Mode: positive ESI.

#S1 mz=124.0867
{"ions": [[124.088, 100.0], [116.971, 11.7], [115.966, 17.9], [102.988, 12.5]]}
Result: Likely formula C6H9N3 ([M+H]+, ion C6H10N3+). Elutes at 7.5 min.

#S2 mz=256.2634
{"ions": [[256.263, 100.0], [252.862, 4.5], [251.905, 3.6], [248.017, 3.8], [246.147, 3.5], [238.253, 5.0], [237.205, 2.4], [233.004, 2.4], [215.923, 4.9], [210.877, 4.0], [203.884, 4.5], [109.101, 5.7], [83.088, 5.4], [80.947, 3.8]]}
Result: Ion formula probably C16H34NO+. Elutes at 7.8 min.

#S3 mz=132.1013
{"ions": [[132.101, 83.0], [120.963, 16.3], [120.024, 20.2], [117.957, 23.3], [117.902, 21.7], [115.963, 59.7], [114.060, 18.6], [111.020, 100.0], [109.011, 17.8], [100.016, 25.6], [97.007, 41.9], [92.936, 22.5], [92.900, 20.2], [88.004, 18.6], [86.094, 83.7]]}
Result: Ion formula probably C6H14NO2+. A better scan would help confirm this. Some main peaks are unassigned, so the spectrum may be mixed. Elutes at 7.9 min.

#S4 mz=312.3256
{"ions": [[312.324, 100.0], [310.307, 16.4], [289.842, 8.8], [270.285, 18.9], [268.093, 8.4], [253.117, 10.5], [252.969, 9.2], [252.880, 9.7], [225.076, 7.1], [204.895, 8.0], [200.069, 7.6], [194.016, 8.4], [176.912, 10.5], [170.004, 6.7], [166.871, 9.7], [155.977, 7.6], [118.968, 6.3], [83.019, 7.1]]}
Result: Ion formula probably C20H42NO+. A better scan would help confirm this. Elutes at 8.4 min.

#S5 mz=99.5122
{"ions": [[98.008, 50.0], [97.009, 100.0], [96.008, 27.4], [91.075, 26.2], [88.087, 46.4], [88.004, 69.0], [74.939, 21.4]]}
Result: Unassigned. Elutes at 8.6 min.

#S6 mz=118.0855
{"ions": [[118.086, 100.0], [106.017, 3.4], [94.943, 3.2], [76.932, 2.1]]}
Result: Ion formula probably C5H12NO2+. A better scan would help confirm this. Elutes at 8.8 min.

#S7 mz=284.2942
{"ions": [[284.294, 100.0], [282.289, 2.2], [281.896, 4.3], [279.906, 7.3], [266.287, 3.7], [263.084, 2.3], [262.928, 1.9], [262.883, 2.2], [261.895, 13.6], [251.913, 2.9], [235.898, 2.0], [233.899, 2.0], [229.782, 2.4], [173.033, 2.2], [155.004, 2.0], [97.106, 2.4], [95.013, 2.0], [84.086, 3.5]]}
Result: Ion formula probably C18H38NO+. Elutes at 9.1 min.

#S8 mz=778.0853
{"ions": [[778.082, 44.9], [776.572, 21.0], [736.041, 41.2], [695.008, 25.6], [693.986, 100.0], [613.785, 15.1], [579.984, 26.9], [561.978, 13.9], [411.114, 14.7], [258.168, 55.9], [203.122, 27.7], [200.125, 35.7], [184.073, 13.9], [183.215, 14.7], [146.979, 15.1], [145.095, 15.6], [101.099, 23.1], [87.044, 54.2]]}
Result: Precursor loses C3H6 to 736.041. Low-mass fragments fit 87.044 C4H7O2+. Elutes at 10.6 min.

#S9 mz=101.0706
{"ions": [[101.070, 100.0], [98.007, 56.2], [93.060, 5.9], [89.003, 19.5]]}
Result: Ion formula probably C4H9N2O+. Elutes at 10.9 min.

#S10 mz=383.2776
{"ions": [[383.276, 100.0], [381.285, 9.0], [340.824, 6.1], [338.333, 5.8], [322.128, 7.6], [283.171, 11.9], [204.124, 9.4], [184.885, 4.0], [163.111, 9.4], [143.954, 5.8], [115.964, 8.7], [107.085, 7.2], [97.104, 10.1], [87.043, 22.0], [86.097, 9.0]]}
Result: Low-mass fragments fit 87.043 C4H7O2+, 86.097 C5H12N+. Possible markers: 86.097 (leucine or isoleucine immonium). Elutes at 11.4 min.

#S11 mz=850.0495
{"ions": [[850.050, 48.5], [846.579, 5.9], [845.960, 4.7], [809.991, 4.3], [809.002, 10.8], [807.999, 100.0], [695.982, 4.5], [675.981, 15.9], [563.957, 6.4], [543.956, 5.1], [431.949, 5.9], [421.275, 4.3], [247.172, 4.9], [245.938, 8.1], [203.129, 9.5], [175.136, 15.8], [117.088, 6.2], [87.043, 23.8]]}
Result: Precursor loses C3H6 to 807.999. Low-mass fragments fit 87.043 C4H7O2+. Elutes at 11.4 min.

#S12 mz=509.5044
{"ions": [[509.503, 74.0, "C32H65N2O2+ (precursor)"], [506.335, 11.2], [471.871, 8.6], [382.811, 8.3], [327.337, 10.6, "C20H43N2O+"], [302.844, 10.0], [299.307, 20.7, "C18H39N2O+"], [283.281, 15.0], [283.180, 9.7], [282.281, 100.0, "C18H36NO+"], [281.299, 20.1], [271.269, 27.7], [255.248, 23.0], [254.248, 56.3, "C16H32NO+"], [253.259, 17.1], [227.218, 10.0], [226.954, 9.7], [157.122, 11.5, "C9H17O2+"]]}
Result: Ion formula probably C32H65N2O2+. Elutes at 11.7 min.
Possible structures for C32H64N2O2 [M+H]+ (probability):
  14% N-[2-(tetradecanoylamino)ethyl]hexadecanamide, CCCCCCCCCCCCCCCC(=O)NCCNC(=O)CCCCCCCCCCCCC
  4% N-[4-(tetradecanoylamino)butyl]tetradecanamide, CCCCCCCCCCCCCC(=O)NCCCCNC(=O)CCCCCCCCCCCCC
  82% something else

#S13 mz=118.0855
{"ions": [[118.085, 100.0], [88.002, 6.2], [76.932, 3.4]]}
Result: Composition C5H12NO2+; not identified further. A better scan would help confirm this. Elutes at 12.1 min.

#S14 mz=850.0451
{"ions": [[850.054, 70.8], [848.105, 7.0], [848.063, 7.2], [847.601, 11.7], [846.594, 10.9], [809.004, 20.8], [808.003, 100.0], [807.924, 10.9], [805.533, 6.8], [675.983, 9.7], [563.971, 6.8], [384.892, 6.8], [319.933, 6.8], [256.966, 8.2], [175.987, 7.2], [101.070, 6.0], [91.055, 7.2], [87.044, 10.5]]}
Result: Precursor loses C3H6 to 808.003. Low-mass fragments fit 101.070 C4H9N2O+, 91.055 C7H7+, 87.044 C4H7O2+. Elutes at 12.5 min.

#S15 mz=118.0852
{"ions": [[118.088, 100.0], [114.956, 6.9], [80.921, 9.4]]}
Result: Ion formula probably C5H12NO2+. A better scan would help confirm this. Elutes at 13.7 min.

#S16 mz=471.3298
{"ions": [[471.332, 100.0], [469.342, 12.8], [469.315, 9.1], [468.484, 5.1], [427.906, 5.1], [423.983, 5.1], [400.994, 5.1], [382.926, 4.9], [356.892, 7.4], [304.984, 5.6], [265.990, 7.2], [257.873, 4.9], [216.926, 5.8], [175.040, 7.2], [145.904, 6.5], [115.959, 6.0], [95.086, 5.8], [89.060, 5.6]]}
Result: Low-mass fragments fit 95.086 C7H11+, 89.060 C4H9O2+. Possible markers: 89.060 (polyethylene glycol unit). Elutes at 14.0 min.

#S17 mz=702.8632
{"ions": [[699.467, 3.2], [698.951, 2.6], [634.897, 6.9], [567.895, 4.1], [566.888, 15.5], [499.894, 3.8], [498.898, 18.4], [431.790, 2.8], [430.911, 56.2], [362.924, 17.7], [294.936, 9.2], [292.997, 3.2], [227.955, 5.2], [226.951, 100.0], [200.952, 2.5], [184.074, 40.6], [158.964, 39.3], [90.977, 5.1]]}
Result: Probably not a sample metabolite as such: salt cluster ion, C10H6O16F6Na9+. A better scan would help confirm this. Elutes at 14.6 min.

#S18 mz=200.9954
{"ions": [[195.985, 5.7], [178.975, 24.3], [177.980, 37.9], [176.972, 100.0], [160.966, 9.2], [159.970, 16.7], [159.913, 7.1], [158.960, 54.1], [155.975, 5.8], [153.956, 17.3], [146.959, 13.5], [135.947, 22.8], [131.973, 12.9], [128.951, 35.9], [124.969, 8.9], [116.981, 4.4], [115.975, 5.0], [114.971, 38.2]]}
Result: Reads as inorganic or metal-containing ion. Elutes at 14.9 min.

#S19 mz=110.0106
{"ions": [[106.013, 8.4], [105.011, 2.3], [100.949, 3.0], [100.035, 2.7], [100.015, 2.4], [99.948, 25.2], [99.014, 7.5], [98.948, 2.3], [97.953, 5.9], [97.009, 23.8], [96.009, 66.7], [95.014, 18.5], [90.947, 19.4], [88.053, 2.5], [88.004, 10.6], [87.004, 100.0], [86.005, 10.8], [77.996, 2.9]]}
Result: Low-mass fragments fit 96.009 C4H2NO2+. Elutes at 15.0 min.

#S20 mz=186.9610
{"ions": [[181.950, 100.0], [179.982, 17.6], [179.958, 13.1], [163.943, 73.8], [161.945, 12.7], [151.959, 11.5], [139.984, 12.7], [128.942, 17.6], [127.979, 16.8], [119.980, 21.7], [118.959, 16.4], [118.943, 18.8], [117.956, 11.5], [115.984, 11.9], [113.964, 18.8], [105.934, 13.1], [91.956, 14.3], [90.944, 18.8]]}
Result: Reads as inorganic or metal-containing ion. A better scan would help confirm this. Elutes at 15.0 min.

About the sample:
Organism or sample type: Mus musculus
Mass spectrometer: Bruker impact HD (Q-TOF)
Study design: Metabolomics of maternal and fetal tissues and biofluids in a mouse maternal immune stimulation (MIA) model at embryonic day 17.5. Dams were injected with saline or poly(I:C), and many organs were sampled to study the fetomaternal metabolome and the microbiome's role.
Preparation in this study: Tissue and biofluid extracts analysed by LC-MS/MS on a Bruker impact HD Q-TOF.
Run details: time: embryonic day 17.5; treatment: saline (vehicle control)
Dataset: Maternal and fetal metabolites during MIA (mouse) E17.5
Keywords: Microbiome, pregnancy, fetomaternal
Repository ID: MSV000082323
